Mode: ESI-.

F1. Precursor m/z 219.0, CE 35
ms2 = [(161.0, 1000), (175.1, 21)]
Best ion formula, uncertain: C8H5Cl2O3-. Retention time: 2512 s.

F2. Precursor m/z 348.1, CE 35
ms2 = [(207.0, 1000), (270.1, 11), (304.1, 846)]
[M-H]- of C16H19N3O4S; a weak lead is Ampicillin, CC1(C)SC2C(NC(=O)C(N)c3ccccc3)C(=O)N2C1C(=O)O or something close to it. This scan alone may not settle the call. (p = 0.56). Retention time: 2512 s.
Candidates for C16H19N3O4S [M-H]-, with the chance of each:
  Ampicillin, CC1(C)SC2C(NC(=O)C(N)c3ccccc3)C(=O)N2C1C(=O)O 56%
  CC1(C)SC2CN(NC(=O)Cc3ccccc3)C(=O)N2C1C(=O)O 6%
  Penicillin T, CC1(C)SC2C(NC(=O)Cc3ccc(N)cc3)C(=O)N2C1C(=O)O 6%
  cephradine, CC1=C(C(=O)O)N2C(=O)C(NC(=O)C(N)C3=CCC=CC3)C2SC1 4%
  not listed 28%

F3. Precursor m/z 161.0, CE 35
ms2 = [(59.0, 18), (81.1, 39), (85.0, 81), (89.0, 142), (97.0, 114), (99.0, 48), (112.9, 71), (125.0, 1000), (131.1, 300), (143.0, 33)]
Ion formula C6H3Cl2O-; adduct and structure open. This scan alone may not settle the call. Retention time: 2513 s.

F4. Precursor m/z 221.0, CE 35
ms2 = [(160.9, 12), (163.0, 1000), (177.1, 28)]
Best ion formula, uncertain: C8H5Cl2O3-. The selected precursor is its M+2 isotope peak. Retention time: 2513 s.

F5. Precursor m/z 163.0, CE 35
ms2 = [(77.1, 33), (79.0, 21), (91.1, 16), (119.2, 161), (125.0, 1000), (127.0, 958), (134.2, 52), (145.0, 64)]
Best ion formula, uncertain: C6H3Cl2O-. The selected precursor is its M+2 isotope peak. Retention time: 2513 s.

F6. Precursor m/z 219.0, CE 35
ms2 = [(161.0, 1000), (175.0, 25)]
Best ion formula, uncertain: C8H5Cl2O3-. Retention time: 2514 s.

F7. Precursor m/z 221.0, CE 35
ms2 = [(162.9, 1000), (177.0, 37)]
Best ion formula, uncertain: C8H5Cl2O3-. The selected precursor is its M+2 isotope peak. Retention time: 2515 s.

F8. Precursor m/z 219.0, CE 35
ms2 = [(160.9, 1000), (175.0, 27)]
Ion formula C8H5Cl2O3-; adduct and structure open. This scan alone may not settle the call. Retention time: 2516 s.

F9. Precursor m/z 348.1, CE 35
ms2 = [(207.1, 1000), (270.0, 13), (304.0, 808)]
[M-H]- of C16H19N3O4S; a weak lead is Ampicillin, CC1(C)SC2C(NC(=O)C(N)c3ccccc3)C(=O)N2C1C(=O)O or something close to it. This scan alone may not settle the call. (p = 0.56). Retention time: 2516 s.
Candidates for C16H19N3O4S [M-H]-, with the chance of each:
  Ampicillin, CC1(C)SC2C(NC(=O)C(N)c3ccccc3)C(=O)N2C1C(=O)O 56%
  CC1(C)SC2CN(NC(=O)Cc3ccccc3)C(=O)N2C1C(=O)O 6%
  Penicillin T, CC1(C)SC2C(NC(=O)Cc3ccc(N)cc3)C(=O)N2C1C(=O)O 6%
  cephradine, CC1=C(C(=O)O)N2C(=O)C(NC(=O)C(N)C3=CCC=CC3)C2SC1 4%
  not listed 28%

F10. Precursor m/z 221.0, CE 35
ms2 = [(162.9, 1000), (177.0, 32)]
Ion formula C8H5Cl2O3-; adduct and structure open. The selected precursor is its M+2 isotope peak. Retention time: 2517 s.

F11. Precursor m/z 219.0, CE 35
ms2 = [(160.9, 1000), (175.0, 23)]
Ion formula C8H5Cl2O3-; adduct and structure open. This scan alone may not settle the call. Retention time: 2518 s.

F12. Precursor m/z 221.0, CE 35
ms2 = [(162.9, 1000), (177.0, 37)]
Ion formula C8H5Cl2O3-; adduct and structure open. The selected precursor is its M+2 isotope peak. Retention time: 2518 s.

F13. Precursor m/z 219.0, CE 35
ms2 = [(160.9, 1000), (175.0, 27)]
Ion formula C8H5Cl2O3-; adduct and structure open. This scan alone may not settle the call. Retention time: 2520 s.

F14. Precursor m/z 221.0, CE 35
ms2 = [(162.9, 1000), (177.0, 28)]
Ion formula C8H5Cl2O3-; adduct and structure open. The selected precursor is its M+2 isotope peak. Retention time: 2520 s.

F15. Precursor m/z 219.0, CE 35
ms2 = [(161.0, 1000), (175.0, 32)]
[M-H]- of C8H6Cl2O3; best candidate, uncertain: 2,4-Dichlorophenoxyacetic acid, O=C(O)COc1ccc(Cl)cc1Cl. Retention time: 2521 s.

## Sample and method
Listed for the study as a whole: Jatropha curcas, blank sample
Acquired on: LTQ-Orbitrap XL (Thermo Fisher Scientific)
Run details: organism: Jatropha curcas; tissue: fruit; isolate: KDRI2022_SE15_JC0004; dev stage: stage 4
Dataset: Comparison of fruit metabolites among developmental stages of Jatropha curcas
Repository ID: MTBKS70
